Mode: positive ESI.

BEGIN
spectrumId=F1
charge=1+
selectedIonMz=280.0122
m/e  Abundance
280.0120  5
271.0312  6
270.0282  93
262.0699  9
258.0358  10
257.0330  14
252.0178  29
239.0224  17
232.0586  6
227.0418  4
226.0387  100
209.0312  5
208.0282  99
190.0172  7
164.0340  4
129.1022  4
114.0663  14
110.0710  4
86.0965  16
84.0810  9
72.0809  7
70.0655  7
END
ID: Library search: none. No formula scored well. Precursor loses CO to 252.0178. By mass alone: 72.0809 C4H10N+, 70.0655 C4H8N+. It comes off at 1.4 min.

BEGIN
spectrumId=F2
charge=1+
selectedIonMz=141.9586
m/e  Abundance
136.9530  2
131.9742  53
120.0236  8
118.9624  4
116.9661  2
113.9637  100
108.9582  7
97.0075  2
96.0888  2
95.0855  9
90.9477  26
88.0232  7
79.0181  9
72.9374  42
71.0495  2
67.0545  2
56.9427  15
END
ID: Reads as inorganic or metal-containing ion. Estimated probability 0.80. It comes off at 1.5 min.

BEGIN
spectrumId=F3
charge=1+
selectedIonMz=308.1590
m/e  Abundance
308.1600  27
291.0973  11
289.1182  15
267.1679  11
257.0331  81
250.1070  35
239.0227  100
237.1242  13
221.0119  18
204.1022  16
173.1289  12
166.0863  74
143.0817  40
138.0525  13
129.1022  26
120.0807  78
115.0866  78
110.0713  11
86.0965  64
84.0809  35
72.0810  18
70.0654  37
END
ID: C15H22N3O4+; most likely C15H21N3O4 as [M+H]+. No structure assigned. Estimated probability 0.92. It comes off at 1.4 min.
Fragment ions: m/z 70.0654 C4H8N+; m/z 72.0810 C4H10N+; m/z 84.0809 C5H10N+; m/z 86.0965 C5H12N+; m/z 110.0713 C5H8N3+ (loss of C10H14O4); m/z 115.0866 C5H11N2O+ (loss of C10H11NO3); m/z 120.0807 C8H10N+ (loss of C7H12N2O4); m/z 129.1022 C6H13N2O+ (loss of C9H9NO3); m/z 143.0817 C6H11N2O2+ (loss of C9H11NO2); m/z 166.0863 C9H12NO2+ (loss of C6H10N2O2); m/z 173.1289 C8H17N2O2+ (loss of C7H5NO2); m/z 204.1022 C12H14NO2+ (loss of C3H8N2O2); m/z 237.1242 C12H17N2O3+ (loss of C3H5NO); m/z 250.1070 C13H16NO4+ (loss of C2H6N2); m/z 308.1600 precursor

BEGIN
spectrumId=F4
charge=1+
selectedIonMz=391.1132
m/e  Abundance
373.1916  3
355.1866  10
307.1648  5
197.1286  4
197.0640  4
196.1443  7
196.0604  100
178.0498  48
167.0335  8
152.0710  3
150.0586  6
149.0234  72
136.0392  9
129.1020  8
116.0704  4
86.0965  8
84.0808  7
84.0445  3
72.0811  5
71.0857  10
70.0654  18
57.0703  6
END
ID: The ion at 196.0604 would be the monomer if this is a proton-bound dimer. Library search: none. Candidate ion formulas, none certain: C18H19N2O8+ (79% of fragment height). If right, neutral C18H18N2O8, [M+H]+. Assuming C18H19N2O8+: fragments: 196.0604 C9H10NO4+, 178.0498 C9H8NO3+, 167.0335 C8H7O4+, 149.0234 C8H5O3+, 136.0392 C7H6NO2+, 129.1020 C6H13N2O+, 86.0965 C5H12N+, 84.0808 C5H10N+, 72.0811 C4H10N+, 71.0857 C5H11+, 70.0654 C4H8N+, 57.0703 C4H9+. It comes off at 1.6 min.

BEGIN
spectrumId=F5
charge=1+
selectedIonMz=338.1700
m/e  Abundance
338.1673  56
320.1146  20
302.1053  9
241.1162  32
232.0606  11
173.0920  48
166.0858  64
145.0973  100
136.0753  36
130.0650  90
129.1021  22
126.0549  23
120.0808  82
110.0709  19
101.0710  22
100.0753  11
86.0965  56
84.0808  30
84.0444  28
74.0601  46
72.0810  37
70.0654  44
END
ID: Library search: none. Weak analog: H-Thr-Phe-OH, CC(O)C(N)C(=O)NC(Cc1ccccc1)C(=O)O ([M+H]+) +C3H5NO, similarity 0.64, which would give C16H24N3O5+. Candidate ion formulas, none certain: C16H24N3O5+ (89% of fragment height). By mass alone: 173.0920 C7H13N2O3+, 145.0973 C6H13N2O2+, 130.0650 C9H8N+, 129.1021 C6H13N2O+, 126.0549 C6H8NO2+, 120.0808 C8H10N+, 110.0709 C5H8N3+, 101.0710 C4H9N2O+, 86.0965 C5H12N+, 84.0808 C5H10N+, 84.0444 C4H6NO+, 74.0601 C3H8NO+, 72.0810 C4H10N+, 70.0654 C4H8N+. Commonly read as 130.0650 (indole methylene), 120.0808 (phenylalanine immonium), 110.0709 (histidine immonium), though other structures fit. It comes off at 1.4 min.

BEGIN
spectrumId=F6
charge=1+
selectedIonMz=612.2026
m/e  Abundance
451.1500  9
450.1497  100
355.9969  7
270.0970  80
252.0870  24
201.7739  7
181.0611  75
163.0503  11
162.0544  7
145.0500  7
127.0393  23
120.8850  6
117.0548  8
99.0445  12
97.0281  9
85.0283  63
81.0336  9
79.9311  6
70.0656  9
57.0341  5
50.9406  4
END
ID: C26H34N3O14+; most likely C13H15NO7 as [2M+NH4]+. No structure assigned. This ion alone may not settle the call. Estimated probability 0.72. It comes off at 1.5 min.
Fragment ions: m/z 57.0341 C3H5O+; m/z 70.0656 C4H8N+; m/z 81.0336 C5H5O+; m/z 85.0283 C4H5O2+; m/z 97.0281 C5H5O2+; m/z 99.0445 C5H7O2+; m/z 117.0548 C5H9O3+; m/z 127.0393 C6H7O3+; m/z 145.0500 C6H9O4+; m/z 162.0544 C9H8NO2+; m/z 163.0503 C8H7N2O2+; m/z 181.0611 C8H9N2O3+; m/z 252.0870 C12H14NO5+; m/z 270.0970 C12H16NO6+; m/z 450.1497 C20H24N3O9+ (loss of C6H10O5); m/z 451.1500 C24H23N2O7+ (loss of C2H11NO7)

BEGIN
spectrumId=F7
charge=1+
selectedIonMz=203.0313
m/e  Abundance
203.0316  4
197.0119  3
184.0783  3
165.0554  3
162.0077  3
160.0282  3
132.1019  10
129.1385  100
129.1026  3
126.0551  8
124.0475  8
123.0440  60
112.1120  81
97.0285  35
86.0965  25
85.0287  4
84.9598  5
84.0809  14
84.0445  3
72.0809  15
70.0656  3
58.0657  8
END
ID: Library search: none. No formula scored well. By mass alone: 126.0551 C6H8NO2+, 123.0440 C7H7O2+, 97.0285 C5H5O2+. It comes off at 1.4 min.

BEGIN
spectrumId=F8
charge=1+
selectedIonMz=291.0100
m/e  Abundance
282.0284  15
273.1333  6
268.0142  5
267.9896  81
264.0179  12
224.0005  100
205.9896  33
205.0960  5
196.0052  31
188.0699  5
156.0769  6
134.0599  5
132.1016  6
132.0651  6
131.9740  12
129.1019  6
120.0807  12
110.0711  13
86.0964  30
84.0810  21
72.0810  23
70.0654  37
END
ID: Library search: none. No formula scored well. By mass alone: 86.0964 C5H12N+, 84.0810 C5H10N+, 72.0810 C4H10N+, 70.0654 C4H8N+. Commonly read as 86.0964 (leucine or isoleucine immonium), 84.0810 (lysine or pipecolate immonium), 70.0654 (proline immonium), though other structures fit. It comes off at 1.5 min.

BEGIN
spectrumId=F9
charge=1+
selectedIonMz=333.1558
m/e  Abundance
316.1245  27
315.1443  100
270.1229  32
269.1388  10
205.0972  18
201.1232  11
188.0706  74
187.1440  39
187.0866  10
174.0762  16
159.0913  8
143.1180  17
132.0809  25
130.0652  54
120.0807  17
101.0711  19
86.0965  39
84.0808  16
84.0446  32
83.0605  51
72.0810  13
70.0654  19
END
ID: [M+H]+ of C16H20N4O4; a weak lead is Glutaminyl-tryptophan, NC(=O)CCC(N)C(=O)NC(Cc1c[nH]c2ccccc12)C(=O)O or something close to it. Class: Carboxylic acids and derivatives. Estimated probability 0.63. It comes off at 1.6 min.
Fragment ions: m/z 70.0654 C4H8N+; m/z 72.0810 C4H10N+; m/z 83.0605 C4H7N2+; m/z 84.0446 C4H6NO+; m/z 84.0808 C5H10N+; m/z 86.0965 C5H12N+; m/z 101.0711 C4H9N2O+; m/z 120.0807 C8H10N+; m/z 130.0652 C9H8N+; m/z 132.0809 C9H10N+; m/z 143.1180 C7H15N2O+ (loss of C9H6N2O3); m/z 159.0913 C10H11N2+ (loss of C6H10N2O4); m/z 174.0762 C7H12NO4+ (loss of C9H9N3); m/z 187.0866 C11H11N2O+ (loss of C5H10N2O3); m/z 188.0706 C11H10NO2+ (loss of C5H11N3O2); m/z 201.1232 C9H17N2O3+ (loss of C7H4N2O); m/z 205.0972 C11H13N2O2+ (loss of C5H8N2O2); m/z 269.1388 C15H17N4O+ (loss of CH2O2 + H2O); m/z 270.1229 C15H16N3O2+ (loss of CH5NO2); m/z 315.1443 C16H19N4O3+ (loss of H2O)
Candidates for C16H20N4O4 [M+H]+, with the chance of each: Glutaminyl-tryptophan, NC(=O)CCC(N)C(=O)NC(Cc1c[nH]c2ccccc12)C(=O)O: 0.63; NC(=O)C(N)CCC(=O)NC(Cc1c[nH]c2ccccc12)C(=O)O: 0.04; not listed: 0.33

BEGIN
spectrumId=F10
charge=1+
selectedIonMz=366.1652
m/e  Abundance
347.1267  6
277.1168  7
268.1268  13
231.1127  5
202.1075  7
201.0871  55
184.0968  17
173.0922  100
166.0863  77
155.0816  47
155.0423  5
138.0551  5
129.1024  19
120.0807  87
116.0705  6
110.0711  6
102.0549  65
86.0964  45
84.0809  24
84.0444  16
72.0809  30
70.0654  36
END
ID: [M+H]+ of C17H23N3O6; a weak lead is Glu-Ala-Phe, CC(NC(=O)C(N)CCC(=O)O)C(=O)NC(Cc1ccccc1)C(=O)O or something close to it. Estimated probability 0.52. It comes off at 1.5 min.
Fragment ions: m/z 70.0654 C4H8N+; m/z 72.0809 C4H10N+; m/z 84.0444 C4H6NO+; m/z 84.0809 C5H10N+; m/z 86.0964 C5H12N+; m/z 102.0549 C4H8NO2+; m/z 110.0711 C5H8N3+; m/z 116.0705 C5H10NO2+; m/z 120.0807 C8H10N+; m/z 129.1024 C6H13N2O+; m/z 138.0551 C7H8NO2+; m/z 155.0816 C7H11N2O2+; m/z 166.0863 C9H12NO2+; m/z 173.0922 C7H13N2O3+ (loss of C10H11NO3); m/z 184.0968 C9H14NO3+ (loss of C8H10N2O3); m/z 201.0871 C8H13N2O4+ (loss of C9H11NO2); m/z 202.1075 C9H16NO4+ (loss of C8H8N2O2); m/z 231.1127 C13H15N2O2+ (loss of C4H9NO4)
Candidates for C17H23N3O6 [M+H]+, with the chance of each: Glu-Ala-Phe, CC(NC(=O)C(N)CCC(=O)O)C(=O)NC(Cc1ccccc1)C(=O)O: 0.42; not listed: 0.58

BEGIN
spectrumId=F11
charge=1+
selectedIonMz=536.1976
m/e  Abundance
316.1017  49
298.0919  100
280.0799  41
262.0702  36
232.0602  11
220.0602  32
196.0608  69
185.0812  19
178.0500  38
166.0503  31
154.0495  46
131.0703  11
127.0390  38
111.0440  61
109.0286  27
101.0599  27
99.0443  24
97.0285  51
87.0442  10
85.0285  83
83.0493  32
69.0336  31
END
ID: Tentative composition C22H34NO14+. Estimated probability 0.65. It comes off at 1.5 min.
Fragment ions: m/z 69.0336 C4H5O+; m/z 83.0493 C5H7O+; m/z 85.0285 C4H5O2+; m/z 87.0442 C4H7O2+; m/z 97.0285 C5H5O2+; m/z 99.0443 C5H7O2+; m/z 101.0599 C5H9O2+; m/z 109.0286 C6H5O2+; m/z 111.0440 C6H7O2+; m/z 127.0390 C6H7O3+; m/z 131.0703 C6H11O3+; m/z 154.0495 C7H8NO3+; m/z 166.0503 C8H8NO3+; m/z 178.0500 C9H8NO3+; m/z 185.0812 C9H13O4+; m/z 196.0608 C9H10NO4+; m/z 220.0602 C11H10NO4+; m/z 232.0602 C12H10NO4+; m/z 262.0702 C13H12NO5+; m/z 298.0919 C13H16NO7+; m/z 316.1017 C13H18NO8+

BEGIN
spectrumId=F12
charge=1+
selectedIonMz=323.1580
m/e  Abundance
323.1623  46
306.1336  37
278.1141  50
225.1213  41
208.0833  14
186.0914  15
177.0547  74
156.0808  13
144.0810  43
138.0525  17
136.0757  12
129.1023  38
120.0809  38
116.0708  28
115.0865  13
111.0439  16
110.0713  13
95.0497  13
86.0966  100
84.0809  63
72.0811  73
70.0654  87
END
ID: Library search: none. Candidate ion formulas, none certain: C14H24N2NaO5+ (83% of fragment height). By mass alone: 156.0808 C11H10N+, 144.0810 C10H10N+, 136.0757 C8H10NO+, 129.1023 C6H13N2O+, 120.0809 C8H10N+, 116.0708 C5H10NO2+, 115.0865 C5H11N2O+, 111.0439 C6H7O2+, 110.0713 C5H8N3+, 95.0497 C6H7O+, 86.0966 C5H12N+, 84.0809 C5H10N+, 72.0811 C4H10N+, 70.0654 C4H8N+. Commonly read as 120.0809 (phenylalanine immonium), 86.0966 (leucine or isoleucine immonium), 84.0809 (lysine or pipecolate immonium), though other structures fit. It comes off at 1.5 min.

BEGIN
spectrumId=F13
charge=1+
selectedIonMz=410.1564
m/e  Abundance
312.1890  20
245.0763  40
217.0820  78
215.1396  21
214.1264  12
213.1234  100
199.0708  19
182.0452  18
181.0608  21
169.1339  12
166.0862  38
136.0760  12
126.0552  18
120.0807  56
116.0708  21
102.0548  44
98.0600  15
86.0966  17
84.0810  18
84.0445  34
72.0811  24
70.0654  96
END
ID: [M+H]+ of C18H23N3O8; a weak lead is Asp-Glu-Phe, NC(CC(=O)O)C(=O)NC(CCC(=O)O)C(=O)NC(Cc1ccccc1)C(=O)O or something close to it. Estimated probability 0.52. It comes off at 1.5 min.
Fragment ions: m/z 70.0654 C4H8N+; m/z 72.0811 C4H10N+; m/z 84.0445 C4H6NO+; m/z 84.0810 C5H10N+; m/z 86.0966 C5H12N+; m/z 98.0600 C5H8NO+; m/z 102.0548 C4H8NO2+; m/z 116.0708 C5H10NO2+; m/z 120.0807 C8H10N+; m/z 126.0552 C6H8NO2+; m/z 136.0760 C8H10NO+; m/z 166.0862 C9H12NO2+; m/z 169.1339 C9H17N2O+; m/z 181.0608 C8H9N2O3+; m/z 182.0452 C8H8NO4+; m/z 199.0708 C8H11N2O4+; m/z 213.1234 C10H17N2O3+ (loss of C8H7NO5); m/z 215.1396 C10H19N2O3+ (loss of C8H5NO5); m/z 217.0820 C8H13N2O5+ (loss of C10H11NO3); m/z 245.0763 C9H13N2O6+ (loss of C9H11NO2)
Candidates for C18H23N3O8 [M+H]+, with the chance of each: Asp-Glu-Phe, NC(CC(=O)O)C(=O)NC(CCC(=O)O)C(=O)NC(Cc1ccccc1)C(=O)O: 0.38; Glu-Asp-Phe, NC(CCC(=O)O)C(=O)NC(CC(=O)O)C(=O)NC(Cc1ccccc1)C(=O)O: 0.12; not listed: 0.50

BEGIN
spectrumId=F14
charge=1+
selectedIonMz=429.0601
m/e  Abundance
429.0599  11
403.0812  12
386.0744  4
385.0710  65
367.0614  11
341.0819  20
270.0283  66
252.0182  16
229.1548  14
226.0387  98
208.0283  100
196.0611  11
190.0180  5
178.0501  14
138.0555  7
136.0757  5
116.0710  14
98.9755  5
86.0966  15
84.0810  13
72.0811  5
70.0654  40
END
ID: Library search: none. No formula scored well. Precursor loses CO2 to 385.0710. By mass alone: 138.0555 C7H8NO2+, 116.0710 C5H10NO2+, 86.0966 C5H12N+, 84.0810 C5H10N+, 72.0811 C4H10N+, 70.0654 C4H8N+. Commonly read as 70.0654 (proline immonium), though other structures fit. It comes off at 1.5 min.

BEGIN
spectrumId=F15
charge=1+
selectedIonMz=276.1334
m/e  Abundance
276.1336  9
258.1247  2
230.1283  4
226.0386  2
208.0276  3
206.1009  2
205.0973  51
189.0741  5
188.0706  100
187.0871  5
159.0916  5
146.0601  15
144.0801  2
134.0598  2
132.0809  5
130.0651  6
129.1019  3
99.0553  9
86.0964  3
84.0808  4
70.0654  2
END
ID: Likely Alanyl-tryptophan, CC(N)C(=O)NC(Cc1c[nH]c2ccccc12)C(=O)O or a close isomer (C14H17N3O3, [M+H]+). Estimated probability 0.73. It comes off at 1.5 min.
Fragment ions: m/z 99.0553 C4H7N2O+ (loss of C10H11NO2); m/z 130.0651 C9H8N+ (loss of C5H10N2O3); m/z 132.0809 C9H10N+ (loss of C5H8N2O3); m/z 146.0601 C9H8NO+ (loss of C5H10N2O2); m/z 159.0916 C10H11N2+ (loss of C4H7NO3); m/z 187.0871 C11H11N2O+ (loss of C3H7NO2); m/z 188.0706 C11H10NO2+ (loss of C3H8N2O); m/z 205.0973 C11H13N2O2+ (loss of C3H5NO); m/z 230.1283 C13H16N3O+ (loss of CH2O2); m/z 276.1336 precursor
Candidates for C14H17N3O3 [M+H]+, with the chance of each: Alanyl-tryptophan, CC(N)C(=O)NC(Cc1c[nH]c2ccccc12)C(=O)O: 0.73; not listed: 0.27

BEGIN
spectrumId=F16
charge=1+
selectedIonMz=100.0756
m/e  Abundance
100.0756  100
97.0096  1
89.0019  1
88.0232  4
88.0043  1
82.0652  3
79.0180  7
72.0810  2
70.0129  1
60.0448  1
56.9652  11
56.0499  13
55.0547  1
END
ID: Tentative composition C5H10NO+. Possibly formed in the source. It comes off at 1.5 min.

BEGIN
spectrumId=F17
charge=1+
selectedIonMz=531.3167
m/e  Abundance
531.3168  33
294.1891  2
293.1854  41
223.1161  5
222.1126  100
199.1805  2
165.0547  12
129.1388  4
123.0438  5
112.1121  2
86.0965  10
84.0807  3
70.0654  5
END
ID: Likely Kukoamine A, O=C(CCc1ccc(O)c(O)c1)NCCCNCCCCNCCCNC(=O)CCc1ccc(O)c(O)c1 (C28H42N4O6, [M+H]+). Estimated probability 0.81. It comes off at 1.6 min.
Fragment ions: m/z 70.0654 C4H8N+; m/z 86.0965 C5H12N+; m/z 123.0438 C7H7O2+ (*Cc1ccc(O)c(O)c1); m/z 129.1388 C7H17N2+; m/z 165.0547 C9H9O3+ (*C(=O)CCc1ccc(O)c(O)c1); m/z 222.1126 C12H16NO3+ (*CCCNC(=O)CCc1ccc(O)c(O)c1); m/z 293.1854 C16H25N2O3+ (*CCCCNCCCNC(=O)CCc1ccc(O)c(O)c1); m/z 531.3168 precursor
Candidates for C28H42N4O6 [M+H]+, with the chance of each: Kukoamine A, O=C(CCc1ccc(O)c(O)c1)NCCCNCCCCNCCCNC(=O)CCc1ccc(O)c(O)c1: 0.81; Kukoamine B, NCCCN(CCCCNCCCNC(=O)CCc1ccc(O)c(O)c1)C(=O)CCc1ccc(O)c(O)c1: 0.14; not listed: 0.05

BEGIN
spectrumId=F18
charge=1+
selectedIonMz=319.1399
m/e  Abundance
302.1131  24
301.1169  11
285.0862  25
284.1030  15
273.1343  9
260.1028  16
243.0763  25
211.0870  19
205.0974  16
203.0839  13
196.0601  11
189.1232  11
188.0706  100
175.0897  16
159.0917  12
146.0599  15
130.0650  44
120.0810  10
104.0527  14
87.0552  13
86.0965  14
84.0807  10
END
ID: Likely Asn-Trp, NC(=O)CC(N)C(=O)NC(Cc1c[nH]c2ccccc12)C(=O)O or a close isomer (C15H18N4O4, [M+H]+). Estimated probability 0.72. It comes off at 1.5 min.
Fragment ions: m/z 84.0807 C5H10N+; m/z 86.0965 C5H12N+; m/z 87.0552 C3H7N2O+; m/z 120.0810 C8H10N+ (loss of C7H9N3O4); m/z 130.0650 C9H8N+ (loss of C6H11N3O4); m/z 146.0599 C9H8NO+ (loss of C6H11N3O3); m/z 159.0917 C10H11N2+ (loss of C5H8N2O4); m/z 188.0706 C11H10NO2+ (loss of C4H9N3O2); m/z 196.0601 C9H10NO4+ (loss of C6H9N3); m/z 205.0974 C11H13N2O2+ (loss of C4H6N2O2); m/z 211.0870 C13H11N2O+ (loss of C2H8N2O3); m/z 243.0763 C13H11N2O3+ (loss of C2H8N2O); m/z 260.1028 C13H14N3O3+ (loss of C2H5NO); m/z 273.1343 C14H17N4O2+ (loss of CH2O2); m/z 284.1030 C15H14N3O3+ (loss of H2O + NH3); m/z 302.1131 C15H16N3O4+ (loss of NH3)
Candidates for C15H18N4O4 [M+H]+, with the chance of each: Asn-Trp, NC(=O)CC(N)C(=O)NC(Cc1c[nH]c2ccccc12)C(=O)O: 0.72; not listed: 0.28

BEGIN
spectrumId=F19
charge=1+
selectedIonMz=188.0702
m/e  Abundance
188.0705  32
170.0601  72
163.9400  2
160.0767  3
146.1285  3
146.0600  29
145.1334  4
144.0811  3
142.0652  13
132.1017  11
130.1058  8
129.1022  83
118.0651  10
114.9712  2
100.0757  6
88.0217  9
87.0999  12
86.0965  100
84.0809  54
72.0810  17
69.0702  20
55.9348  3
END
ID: The ion is C11H10NO2+. It comes off at 1.6 min.

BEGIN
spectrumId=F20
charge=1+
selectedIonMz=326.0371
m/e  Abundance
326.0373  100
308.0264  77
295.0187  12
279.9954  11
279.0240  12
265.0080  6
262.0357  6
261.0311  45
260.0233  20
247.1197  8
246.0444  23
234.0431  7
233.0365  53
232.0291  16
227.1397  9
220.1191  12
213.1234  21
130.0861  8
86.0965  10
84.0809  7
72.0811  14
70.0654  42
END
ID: Likely Urothion, CSc1c(C(O)CO)sc2nc3nc(N)[nH]c(=O)c3nc12 (C11H11N5O3S2, [M+H]+). Estimated probability 0.76. It comes off at 1.4 min.
Fragment ions: m/z 70.0654 C4H8N+; m/z 232.0291 C9H6N5OS+ (loss of C2H6O2S); m/z 233.0365 C9H7N5OS+•; m/z 246.0444 C10H8N5OS+ (loss of CH4O2S); m/z 260.0233 C10H6N5O2S+ (loss of CH6OS); m/z 261.0311 C10H7N5O2S+•; m/z 279.0240 C10H9N5OS2+•; m/z 279.9954 C9H6N5O2S2+ (loss of C2H6O); m/z 295.0187 C10H9N5O2S2+•; m/z 308.0264 C11H10N5O2S2+ (loss of H2O); m/z 326.0373 precursor
Candidates for C11H11N5O3S2 [M+H]+, with the chance of each: Urothion, CSc1c(C(O)CO)sc2nc3nc(N)[nH]c(=O)c3nc12: 0.76; not listed: 0.24

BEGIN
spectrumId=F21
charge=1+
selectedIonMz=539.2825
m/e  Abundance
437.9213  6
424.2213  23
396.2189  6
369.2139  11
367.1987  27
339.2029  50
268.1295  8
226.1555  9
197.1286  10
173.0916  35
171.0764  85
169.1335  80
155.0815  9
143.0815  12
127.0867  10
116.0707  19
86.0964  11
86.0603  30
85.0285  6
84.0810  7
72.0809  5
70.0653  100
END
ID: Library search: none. No formula scored well. By mass alone: 173.0916 C7H13N2O3+, 171.0764 C7H11N2O3+, 169.1335 C9H17N2O+, 155.0815 C7H11N2O2+, 143.0815 C6H11N2O2+, 127.0867 C6H11N2O+, 116.0707 C5H10NO2+, 86.0964 C5H12N+, 86.0603 C4H8NO+, 85.0285 C4H5O2+, 84.0810 C5H10N+, 72.0809 C4H10N+, 70.0653 C4H8N+. Commonly read as 70.0653 (proline immonium), though other structures fit. It comes off at 1.5 min.

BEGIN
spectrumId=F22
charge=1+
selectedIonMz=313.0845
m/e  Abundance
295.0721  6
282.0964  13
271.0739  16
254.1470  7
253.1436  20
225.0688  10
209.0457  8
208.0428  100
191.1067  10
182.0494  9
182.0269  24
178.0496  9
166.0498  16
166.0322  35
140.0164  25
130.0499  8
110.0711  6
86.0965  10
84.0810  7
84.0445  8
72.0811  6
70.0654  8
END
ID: Likely Acetaminophen mercapturate, CC(=O)Nc1ccc(O)c(SCC(NC(C)=O)C(=O)O)c1 (C13H16N2O5S, [M+H]+). Class: Carboxylic acids and derivatives. Estimated probability 0.71. It comes off at 1.6 min.
Fragment ions: m/z 70.0654 C4H8N+; m/z 72.0811 C4H10N+; m/z 84.0445 C4H6NO+; m/z 84.0810 C5H10N+; m/z 86.0965 C5H12N+; m/z 130.0499 C5H8NO3+ (*CC(NC(C)=O)C(=O)O); m/z 140.0164 C6H6NOS+ (loss of C7H11NO4); m/z 166.0322 C8H8NOS+ (loss of C5H9NO4); m/z 166.0498 C8H8NO3+ (loss of C5H9NO2S); m/z 178.0496 C9H8NO3+ (loss of C4H9NO2S); m/z 182.0269 C8H8NO2S+ (*Sc1cc(NC(C)=O)ccc1O); m/z 191.1067 C12H15O2+ (loss of CH2N2O3S); m/z 208.0428 C10H10NO2S+ (loss of C3H7NO3); m/z 225.0688 C10H13N2O2S+ (loss of C3H4O3); m/z 271.0739 C11H15N2O4S+ (loss of C2H2O)
Candidates for C13H16N2O5S [M+H]+, with the chance of each: Acetaminophen mercapturate, CC(=O)Nc1ccc(O)c(SCC(NC(C)=O)C(=O)O)c1: 0.71; not listed: 0.29

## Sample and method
Organism: Homo sapiens
Acquired on: Q Exactive
Preparation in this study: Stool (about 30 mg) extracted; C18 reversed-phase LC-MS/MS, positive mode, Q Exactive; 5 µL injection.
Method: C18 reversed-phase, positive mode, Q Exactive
Material: feces
Clinical group: inflammatory bowel disease
Dataset: SEED - Hyperbaric
